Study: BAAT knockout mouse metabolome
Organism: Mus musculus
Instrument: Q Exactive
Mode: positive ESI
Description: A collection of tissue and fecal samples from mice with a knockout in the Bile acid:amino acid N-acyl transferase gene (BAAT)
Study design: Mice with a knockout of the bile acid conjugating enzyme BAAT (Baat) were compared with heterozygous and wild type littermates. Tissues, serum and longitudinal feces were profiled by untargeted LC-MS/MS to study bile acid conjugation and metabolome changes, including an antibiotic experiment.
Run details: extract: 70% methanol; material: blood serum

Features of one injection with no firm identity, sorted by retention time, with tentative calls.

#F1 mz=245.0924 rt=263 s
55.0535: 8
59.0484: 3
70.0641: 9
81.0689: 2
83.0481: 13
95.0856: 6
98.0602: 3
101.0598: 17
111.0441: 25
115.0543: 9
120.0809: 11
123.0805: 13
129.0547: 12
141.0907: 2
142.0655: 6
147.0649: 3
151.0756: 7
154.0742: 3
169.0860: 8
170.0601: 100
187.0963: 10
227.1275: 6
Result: Likely formula C13H12N2O3 ([M+H]+, ion C13H13N2O3+).
Peak assignments: 170.0601: C11H8NO+ (C2H5NO2 lost) | 151.0756: C9H11O2+ (C4H2N2O lost) | 142.0655: C10H8N+ | 129.0547: C6H9O3+ | 120.0809: C8H10N+ | 115.0543: C9H7+ | 111.0441: C6H7O2+ | 101.0598: C5H9O2+ | 70.0641: C4H8N+ | 55.0535: C4H7+

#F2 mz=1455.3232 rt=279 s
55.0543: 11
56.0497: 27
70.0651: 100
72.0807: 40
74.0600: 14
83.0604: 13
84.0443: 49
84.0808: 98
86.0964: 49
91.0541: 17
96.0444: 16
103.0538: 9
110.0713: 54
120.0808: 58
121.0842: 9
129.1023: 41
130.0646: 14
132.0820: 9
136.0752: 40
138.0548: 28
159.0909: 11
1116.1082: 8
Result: Low-mass fragments fit 138.0548 C7H8NO2+, 129.1023 C6H13N2O+, 120.0808 C8H10N+, 110.0713 C5H8N3+, 103.0538 C8H7+, 96.0444 C5H6NO+, 91.0541 C7H7+, 86.0964 C5H12N+, 84.0808 C5H10N+, 84.0443 C4H6NO+, 83.0604 C4H7N2+, 74.0600 C3H8NO+, 72.0807 C4H10N+, 70.0651 C4H8N+, 56.0497 C3H6N+, 55.0543 C4H7+. Often a marker: 120.0808 (phenylalanine immonium), 110.0713 (histidine immonium), 91.0541 (benzyl or tropylium); isomers are possible. No formula scored well. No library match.

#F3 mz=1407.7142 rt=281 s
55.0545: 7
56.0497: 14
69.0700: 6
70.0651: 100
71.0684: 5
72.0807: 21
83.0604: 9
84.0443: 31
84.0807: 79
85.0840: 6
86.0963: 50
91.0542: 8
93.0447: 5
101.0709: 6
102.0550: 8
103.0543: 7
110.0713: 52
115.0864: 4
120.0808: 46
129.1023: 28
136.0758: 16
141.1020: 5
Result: Low-mass fragments fit 136.0758 C8H10NO+, 129.1023 C6H13N2O+, 120.0808 C8H10N+, 110.0713 C5H8N3+, 103.0543 C8H7+, 102.0550 C4H8NO2+, 101.0709 C4H9N2O+, 93.0447 C5H5N2+, 91.0542 C7H7+, 86.0963 C5H12N+, 84.0807 C5H10N+, 84.0443 C4H6NO+, 83.0604 C4H7N2+, 72.0807 C4H10N+, 70.0651 C4H8N+, 69.0700 C5H9+, 56.0497 C3H6N+, 55.0545 C4H7+. Often a marker: 136.0758 (tyrosine immonium), 120.0808 (phenylalanine immonium), 110.0713 (histidine immonium); isomers are possible. No formula scored well. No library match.

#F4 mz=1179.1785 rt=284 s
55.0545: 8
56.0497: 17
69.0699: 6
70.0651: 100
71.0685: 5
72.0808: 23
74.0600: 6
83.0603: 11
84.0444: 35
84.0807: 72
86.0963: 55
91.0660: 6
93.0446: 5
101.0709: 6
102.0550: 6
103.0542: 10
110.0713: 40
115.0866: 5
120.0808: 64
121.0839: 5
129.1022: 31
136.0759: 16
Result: Low-mass fragments fit 136.0759 C8H10NO+, 129.1022 C6H13N2O+, 120.0808 C8H10N+, 115.0866 C5H11N2O+, 110.0713 C5H8N3+, 103.0542 C8H7+, 102.0550 C4H8NO2+, 101.0709 C4H9N2O+, 93.0446 C5H5N2+, 86.0963 C5H12N+, 84.0807 C5H10N+, 84.0444 C4H6NO+, 83.0603 C4H7N2+, 74.0600 C3H8NO+, 72.0808 C4H10N+, 70.0651 C4H8N+, 69.0699 C5H9+, 56.0497 C3H6N+, 55.0545 C4H7+. Often a marker: 136.0759 (tyrosine immonium), 120.0808 (phenylalanine immonium), 110.0713 (histidine immonium); isomers are possible. No formula scored well. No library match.

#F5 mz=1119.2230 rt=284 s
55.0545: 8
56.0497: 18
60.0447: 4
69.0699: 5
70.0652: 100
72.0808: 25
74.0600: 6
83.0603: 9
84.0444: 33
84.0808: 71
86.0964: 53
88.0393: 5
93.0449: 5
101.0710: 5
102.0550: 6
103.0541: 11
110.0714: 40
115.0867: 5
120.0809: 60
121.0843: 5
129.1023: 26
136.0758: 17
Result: Low-mass fragments fit 136.0758 C8H10NO+, 129.1023 C6H13N2O+, 120.0809 C8H10N+, 110.0714 C5H8N3+, 103.0541 C8H7+, 102.0550 C4H8NO2+, 101.0710 C4H9N2O+, 86.0964 C5H12N+, 84.0808 C5H10N+, 84.0444 C4H6NO+, 83.0603 C4H7N2+, 74.0600 C3H8NO+, 72.0808 C4H10N+, 70.0652 C4H8N+, 56.0497 C3H6N+, 55.0545 C4H7+. Often a marker: 136.0758 (tyrosine immonium), 120.0809 (phenylalanine immonium), 110.0714 (histidine immonium); isomers are possible. No formula scored well. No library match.

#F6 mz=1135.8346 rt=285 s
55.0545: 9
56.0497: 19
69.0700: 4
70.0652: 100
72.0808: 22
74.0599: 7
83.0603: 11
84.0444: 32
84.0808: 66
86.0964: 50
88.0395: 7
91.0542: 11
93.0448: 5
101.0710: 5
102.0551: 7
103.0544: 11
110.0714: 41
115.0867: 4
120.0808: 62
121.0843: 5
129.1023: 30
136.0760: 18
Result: Low-mass fragments fit 136.0760 C8H10NO+, 129.1023 C6H13N2O+, 120.0808 C8H10N+, 110.0714 C5H8N3+, 103.0544 C8H7+, 102.0551 C4H8NO2+, 91.0542 C7H7+, 88.0395 C3H6NO2+, 86.0964 C5H12N+, 84.0808 C5H10N+, 84.0444 C4H6NO+, 83.0603 C4H7N2+, 74.0599 C3H8NO+, 72.0808 C4H10N+, 70.0652 C4H8N+, 56.0497 C3H6N+, 55.0545 C4H7+. Often a marker: 136.0760 (tyrosine immonium), 120.0808 (phenylalanine immonium), 110.0714 (histidine immonium); isomers are possible. No formula scored well. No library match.

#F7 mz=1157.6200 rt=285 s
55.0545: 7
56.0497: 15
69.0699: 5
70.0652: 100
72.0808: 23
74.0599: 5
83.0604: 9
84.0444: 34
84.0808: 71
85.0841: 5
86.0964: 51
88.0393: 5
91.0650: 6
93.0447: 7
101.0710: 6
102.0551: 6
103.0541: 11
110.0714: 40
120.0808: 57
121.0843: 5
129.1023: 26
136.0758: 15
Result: Low-mass fragments fit 136.0758 C8H10NO+, 129.1023 C6H13N2O+, 120.0808 C8H10N+, 110.0714 C5H8N3+, 103.0541 C8H7+, 102.0551 C4H8NO2+, 101.0710 C4H9N2O+, 93.0447 C5H5N2+, 86.0964 C5H12N+, 84.0808 C5H10N+, 84.0444 C4H6NO+, 83.0604 C4H7N2+, 72.0808 C4H10N+, 70.0652 C4H8N+, 56.0497 C3H6N+, 55.0545 C4H7+. Often a marker: 136.0758 (tyrosine immonium), 120.0808 (phenylalanine immonium), 110.0714 (histidine immonium); isomers are possible. No formula scored well. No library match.

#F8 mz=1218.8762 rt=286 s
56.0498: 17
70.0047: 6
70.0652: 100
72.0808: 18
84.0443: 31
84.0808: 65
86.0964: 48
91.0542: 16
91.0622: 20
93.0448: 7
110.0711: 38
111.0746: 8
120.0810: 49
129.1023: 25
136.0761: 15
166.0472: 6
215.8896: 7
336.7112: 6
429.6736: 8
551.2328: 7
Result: Low-mass fragments fit 136.0761 C8H10NO+, 129.1023 C6H13N2O+, 120.0810 C8H10N+, 110.0711 C5H8N3+, 93.0448 C5H5N2+, 91.0542 C7H7+, 86.0964 C5H12N+, 84.0808 C5H10N+, 84.0443 C4H6NO+, 72.0808 C4H10N+, 70.0652 C4H8N+, 56.0498 C3H6N+. Often a marker: 120.0810 (phenylalanine immonium), 110.0711 (histidine immonium), 91.0542 (benzyl or tropylium); isomers are possible. No formula scored well. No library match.

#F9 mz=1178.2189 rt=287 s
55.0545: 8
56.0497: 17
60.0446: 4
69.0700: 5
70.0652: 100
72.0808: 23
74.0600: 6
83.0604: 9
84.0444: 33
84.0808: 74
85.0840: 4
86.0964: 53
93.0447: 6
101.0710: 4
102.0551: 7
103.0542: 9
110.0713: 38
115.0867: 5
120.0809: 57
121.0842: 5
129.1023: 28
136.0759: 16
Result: Low-mass fragments fit 136.0759 C8H10NO+, 129.1023 C6H13N2O+, 120.0809 C8H10N+, 110.0713 C5H8N3+, 103.0542 C8H7+, 102.0551 C4H8NO2+, 93.0447 C5H5N2+, 86.0964 C5H12N+, 84.0808 C5H10N+, 84.0444 C4H6NO+, 83.0604 C4H7N2+, 74.0600 C3H8NO+, 72.0808 C4H10N+, 70.0652 C4H8N+, 56.0497 C3H6N+, 55.0545 C4H7+. Often a marker: 136.0759 (tyrosine immonium), 120.0809 (phenylalanine immonium), 110.0713 (histidine immonium); isomers are possible. No formula scored well. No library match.

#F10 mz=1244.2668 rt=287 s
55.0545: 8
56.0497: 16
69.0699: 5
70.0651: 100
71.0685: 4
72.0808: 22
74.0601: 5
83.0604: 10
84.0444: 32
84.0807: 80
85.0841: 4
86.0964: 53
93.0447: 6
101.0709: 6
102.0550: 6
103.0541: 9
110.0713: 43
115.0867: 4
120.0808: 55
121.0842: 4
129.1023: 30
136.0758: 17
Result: Low-mass fragments fit 136.0758 C8H10NO+, 129.1023 C6H13N2O+, 120.0808 C8H10N+, 110.0713 C5H8N3+, 103.0541 C8H7+, 102.0550 C4H8NO2+, 101.0709 C4H9N2O+, 93.0447 C5H5N2+, 86.0964 C5H12N+, 84.0807 C5H10N+, 84.0444 C4H6NO+, 83.0604 C4H7N2+, 72.0808 C4H10N+, 70.0651 C4H8N+, 69.0699 C5H9+, 56.0497 C3H6N+, 55.0545 C4H7+. Often a marker: 136.0758 (tyrosine immonium), 120.0808 (phenylalanine immonium), 110.0713 (histidine immonium); isomers are possible. No formula scored well. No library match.

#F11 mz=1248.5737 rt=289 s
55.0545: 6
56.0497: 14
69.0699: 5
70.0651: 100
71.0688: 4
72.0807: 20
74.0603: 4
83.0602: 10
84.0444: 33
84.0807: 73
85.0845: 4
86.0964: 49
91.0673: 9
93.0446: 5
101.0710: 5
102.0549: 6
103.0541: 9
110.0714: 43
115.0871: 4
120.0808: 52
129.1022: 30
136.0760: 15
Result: Low-mass fragments fit 136.0760 C8H10NO+, 129.1022 C6H13N2O+, 120.0808 C8H10N+, 110.0714 C5H8N3+, 103.0541 C8H7+, 102.0549 C4H8NO2+, 101.0710 C4H9N2O+, 86.0964 C5H12N+, 84.0807 C5H10N+, 84.0444 C4H6NO+, 83.0602 C4H7N2+, 72.0807 C4H10N+, 70.0651 C4H8N+, 69.0699 C5H9+, 56.0497 C3H6N+, 55.0545 C4H7+. Often a marker: 136.0760 (tyrosine immonium), 120.0808 (phenylalanine immonium), 110.0714 (histidine immonium); isomers are possible. No formula scored well. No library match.

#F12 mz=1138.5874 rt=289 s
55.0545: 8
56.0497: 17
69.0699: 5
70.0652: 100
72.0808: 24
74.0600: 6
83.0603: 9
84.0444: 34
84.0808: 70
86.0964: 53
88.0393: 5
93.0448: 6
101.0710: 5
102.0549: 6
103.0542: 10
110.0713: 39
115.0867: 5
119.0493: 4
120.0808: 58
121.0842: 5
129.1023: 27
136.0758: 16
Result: Low-mass fragments fit 136.0758 C8H10NO+, 129.1023 C6H13N2O+, 120.0808 C8H10N+, 110.0713 C5H8N3+, 103.0542 C8H7+, 102.0549 C4H8NO2+, 101.0710 C4H9N2O+, 93.0448 C5H5N2+, 86.0964 C5H12N+, 84.0808 C5H10N+, 84.0444 C4H6NO+, 83.0603 C4H7N2+, 74.0600 C3H8NO+, 72.0808 C4H10N+, 70.0652 C4H8N+, 69.0699 C5H9+, 56.0497 C3H6N+, 55.0545 C4H7+. Often a marker: 136.0758 (tyrosine immonium), 120.0808 (phenylalanine immonium), 110.0713 (histidine immonium); isomers are possible. No formula scored well. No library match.

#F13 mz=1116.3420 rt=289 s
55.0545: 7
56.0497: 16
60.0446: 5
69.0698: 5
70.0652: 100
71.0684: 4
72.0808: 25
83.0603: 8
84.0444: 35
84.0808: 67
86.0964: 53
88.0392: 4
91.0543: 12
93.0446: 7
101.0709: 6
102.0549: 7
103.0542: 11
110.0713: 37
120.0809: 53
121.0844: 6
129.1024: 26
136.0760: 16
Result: Low-mass fragments fit 136.0760 C8H10NO+, 129.1024 C6H13N2O+, 120.0809 C8H10N+, 110.0713 C5H8N3+, 103.0542 C8H7+, 102.0549 C4H8NO2+, 101.0709 C4H9N2O+, 93.0446 C5H5N2+, 91.0543 C7H7+, 86.0964 C5H12N+, 84.0808 C5H10N+, 84.0444 C4H6NO+, 83.0603 C4H7N2+, 72.0808 C4H10N+, 70.0652 C4H8N+, 69.0698 C5H9+, 56.0497 C3H6N+, 55.0545 C4H7+. Often a marker: 136.0760 (tyrosine immonium), 120.0809 (phenylalanine immonium), 110.0713 (histidine immonium); isomers are possible. No formula scored well. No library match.

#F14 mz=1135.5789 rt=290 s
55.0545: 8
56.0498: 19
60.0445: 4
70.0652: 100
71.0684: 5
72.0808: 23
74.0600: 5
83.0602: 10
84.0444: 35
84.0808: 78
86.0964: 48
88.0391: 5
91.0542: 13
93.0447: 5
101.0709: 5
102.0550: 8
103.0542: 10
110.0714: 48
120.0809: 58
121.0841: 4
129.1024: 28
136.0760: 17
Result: Low-mass fragments fit 136.0760 C8H10NO+, 129.1024 C6H13N2O+, 120.0809 C8H10N+, 110.0714 C5H8N3+, 103.0542 C8H7+, 102.0550 C4H8NO2+, 101.0709 C4H9N2O+, 91.0542 C7H7+, 88.0391 C3H6NO2+, 86.0964 C5H12N+, 84.0808 C5H10N+, 84.0444 C4H6NO+, 83.0602 C4H7N2+, 74.0600 C3H8NO+, 72.0808 C4H10N+, 70.0652 C4H8N+, 56.0498 C3H6N+, 55.0545 C4H7+. Often a marker: 136.0760 (tyrosine immonium), 120.0809 (phenylalanine immonium), 110.0714 (histidine immonium); isomers are possible. No formula scored well. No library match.

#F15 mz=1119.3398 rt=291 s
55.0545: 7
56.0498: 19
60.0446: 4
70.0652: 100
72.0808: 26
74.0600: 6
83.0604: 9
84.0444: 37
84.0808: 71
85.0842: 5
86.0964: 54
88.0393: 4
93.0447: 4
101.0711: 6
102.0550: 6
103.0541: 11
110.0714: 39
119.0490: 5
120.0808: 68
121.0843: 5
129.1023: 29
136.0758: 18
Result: Low-mass fragments fit 136.0758 C8H10NO+, 129.1023 C6H13N2O+, 120.0808 C8H10N+, 110.0714 C5H8N3+, 103.0541 C8H7+, 102.0550 C4H8NO2+, 101.0711 C4H9N2O+, 86.0964 C5H12N+, 84.0808 C5H10N+, 84.0444 C4H6NO+, 83.0604 C4H7N2+, 74.0600 C3H8NO+, 72.0808 C4H10N+, 70.0652 C4H8N+, 56.0498 C3H6N+, 55.0545 C4H7+. Often a marker: 136.0758 (tyrosine immonium), 120.0808 (phenylalanine immonium), 110.0714 (histidine immonium); isomers are possible. No formula scored well. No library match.

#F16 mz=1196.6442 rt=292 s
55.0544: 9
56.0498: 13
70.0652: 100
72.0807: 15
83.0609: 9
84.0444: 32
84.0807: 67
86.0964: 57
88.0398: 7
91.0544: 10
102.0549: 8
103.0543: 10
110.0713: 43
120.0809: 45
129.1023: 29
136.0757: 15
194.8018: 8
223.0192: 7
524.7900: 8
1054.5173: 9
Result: Low-mass fragments fit 136.0757 C8H10NO+, 129.1023 C6H13N2O+, 120.0809 C8H10N+, 110.0713 C5H8N3+, 103.0543 C8H7+, 102.0549 C4H8NO2+, 91.0544 C7H7+, 88.0398 C3H6NO2+, 86.0964 C5H12N+, 84.0807 C5H10N+, 84.0444 C4H6NO+, 83.0609 C4H7N2+, 72.0807 C4H10N+, 70.0652 C4H8N+, 56.0498 C3H6N+, 55.0544 C4H7+. Often a marker: 120.0809 (phenylalanine immonium), 110.0713 (histidine immonium), 86.0964 (leucine or isoleucine immonium); isomers are possible. No formula scored well. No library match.

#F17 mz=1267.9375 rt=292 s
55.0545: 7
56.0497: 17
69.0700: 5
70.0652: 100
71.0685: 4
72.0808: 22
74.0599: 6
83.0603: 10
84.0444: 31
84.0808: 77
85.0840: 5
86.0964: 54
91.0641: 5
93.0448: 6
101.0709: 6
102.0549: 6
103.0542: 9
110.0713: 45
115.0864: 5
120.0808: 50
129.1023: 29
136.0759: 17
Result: Low-mass fragments fit 136.0759 C8H10NO+, 129.1023 C6H13N2O+, 120.0808 C8H10N+, 115.0864 C5H11N2O+, 110.0713 C5H8N3+, 103.0542 C8H7+, 102.0549 C4H8NO2+, 101.0709 C4H9N2O+, 93.0448 C5H5N2+, 86.0964 C5H12N+, 84.0808 C5H10N+, 84.0444 C4H6NO+, 83.0603 C4H7N2+, 74.0599 C3H8NO+, 72.0808 C4H10N+, 70.0652 C4H8N+, 56.0497 C3H6N+, 55.0545 C4H7+. Often a marker: 136.0759 (tyrosine immonium), 120.0808 (phenylalanine immonium), 110.0713 (histidine immonium); isomers are possible. No formula scored well. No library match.

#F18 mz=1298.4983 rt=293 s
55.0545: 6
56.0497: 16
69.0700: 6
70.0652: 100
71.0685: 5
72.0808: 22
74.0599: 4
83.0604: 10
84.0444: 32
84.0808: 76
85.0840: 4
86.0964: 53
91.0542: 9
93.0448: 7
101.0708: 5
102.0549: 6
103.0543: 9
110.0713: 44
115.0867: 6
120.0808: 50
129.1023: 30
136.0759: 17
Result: Low-mass fragments fit 136.0759 C8H10NO+, 129.1023 C6H13N2O+, 120.0808 C8H10N+, 115.0867 C5H11N2O+, 110.0713 C5H8N3+, 103.0543 C8H7+, 102.0549 C4H8NO2+, 93.0448 C5H5N2+, 91.0542 C7H7+, 86.0964 C5H12N+, 84.0808 C5H10N+, 84.0444 C4H6NO+, 83.0604 C4H7N2+, 72.0808 C4H10N+, 70.0652 C4H8N+, 69.0700 C5H9+, 56.0497 C3H6N+, 55.0545 C4H7+. Often a marker: 136.0759 (tyrosine immonium), 120.0808 (phenylalanine immonium), 110.0713 (histidine immonium); isomers are possible. No formula scored well. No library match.

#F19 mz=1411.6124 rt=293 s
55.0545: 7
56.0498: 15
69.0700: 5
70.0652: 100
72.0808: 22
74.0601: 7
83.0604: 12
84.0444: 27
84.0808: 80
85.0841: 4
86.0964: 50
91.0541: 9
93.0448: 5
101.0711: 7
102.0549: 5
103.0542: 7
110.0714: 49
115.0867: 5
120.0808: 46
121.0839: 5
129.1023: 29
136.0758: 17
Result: Low-mass fragments fit 136.0758 C8H10NO+, 129.1023 C6H13N2O+, 120.0808 C8H10N+, 110.0714 C5H8N3+, 103.0542 C8H7+, 102.0549 C4H8NO2+, 101.0711 C4H9N2O+, 91.0541 C7H7+, 86.0964 C5H12N+, 84.0808 C5H10N+, 84.0444 C4H6NO+, 83.0604 C4H7N2+, 74.0601 C3H8NO+, 72.0808 C4H10N+, 70.0652 C4H8N+, 69.0700 C5H9+, 56.0498 C3H6N+, 55.0545 C4H7+. Often a marker: 136.0758 (tyrosine immonium), 120.0808 (phenylalanine immonium), 110.0714 (histidine immonium); isomers are possible. No formula scored well. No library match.

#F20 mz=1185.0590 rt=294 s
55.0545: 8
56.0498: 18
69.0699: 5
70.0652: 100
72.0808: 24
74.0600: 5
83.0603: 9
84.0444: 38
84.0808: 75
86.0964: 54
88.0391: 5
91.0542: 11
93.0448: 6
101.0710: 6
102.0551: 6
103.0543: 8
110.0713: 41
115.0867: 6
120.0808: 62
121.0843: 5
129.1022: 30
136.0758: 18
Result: Low-mass fragments fit 136.0758 C8H10NO+, 129.1022 C6H13N2O+, 120.0808 C8H10N+, 115.0867 C5H11N2O+, 110.0713 C5H8N3+, 103.0543 C8H7+, 102.0551 C4H8NO2+, 101.0710 C4H9N2O+, 93.0448 C5H5N2+, 91.0542 C7H7+, 86.0964 C5H12N+, 84.0808 C5H10N+, 84.0444 C4H6NO+, 83.0603 C4H7N2+, 74.0600 C3H8NO+, 72.0808 C4H10N+, 70.0652 C4H8N+, 69.0699 C5H9+, 56.0498 C3H6N+, 55.0545 C4H7+. Often a marker: 136.0758 (tyrosine immonium), 120.0808 (phenylalanine immonium), 110.0713 (histidine immonium); isomers are possible. No formula scored well. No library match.

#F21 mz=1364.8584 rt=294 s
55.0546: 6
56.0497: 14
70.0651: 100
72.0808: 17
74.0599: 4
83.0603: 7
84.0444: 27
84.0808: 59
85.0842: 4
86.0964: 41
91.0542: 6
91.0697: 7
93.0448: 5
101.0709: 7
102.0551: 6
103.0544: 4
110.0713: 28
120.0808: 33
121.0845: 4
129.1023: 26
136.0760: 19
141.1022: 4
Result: Low-mass fragments fit 136.0760 C8H10NO+, 129.1023 C6H13N2O+, 120.0808 C8H10N+, 110.0713 C5H8N3+, 102.0551 C4H8NO2+, 101.0709 C4H9N2O+, 93.0448 C5H5N2+, 91.0542 C7H7+, 86.0964 C5H12N+, 84.0808 C5H10N+, 84.0444 C4H6NO+, 83.0603 C4H7N2+, 72.0808 C4H10N+, 70.0651 C4H8N+, 56.0497 C3H6N+, 55.0546 C4H7+. Often a marker: 136.0760 (tyrosine immonium), 120.0808 (phenylalanine immonium), 110.0713 (histidine immonium); isomers are possible. No formula scored well. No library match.

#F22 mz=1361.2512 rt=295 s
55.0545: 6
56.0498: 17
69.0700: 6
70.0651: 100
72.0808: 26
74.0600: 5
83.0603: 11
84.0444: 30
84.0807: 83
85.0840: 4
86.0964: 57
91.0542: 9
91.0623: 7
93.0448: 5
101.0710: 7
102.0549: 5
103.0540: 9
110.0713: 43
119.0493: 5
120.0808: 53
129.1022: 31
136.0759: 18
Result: Low-mass fragments fit 136.0759 C8H10NO+, 129.1022 C6H13N2O+, 120.0808 C8H10N+, 110.0713 C5H8N3+, 103.0540 C8H7+, 102.0549 C4H8NO2+, 101.0710 C4H9N2O+, 91.0542 C7H7+, 86.0964 C5H12N+, 84.0807 C5H10N+, 84.0444 C4H6NO+, 83.0603 C4H7N2+, 74.0600 C3H8NO+, 72.0808 C4H10N+, 70.0651 C4H8N+, 69.0700 C5H9+, 56.0498 C3H6N+, 55.0545 C4H7+. Often a marker: 136.0759 (tyrosine immonium), 120.0808 (phenylalanine immonium), 110.0713 (histidine immonium); isomers are possible. No formula scored well. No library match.
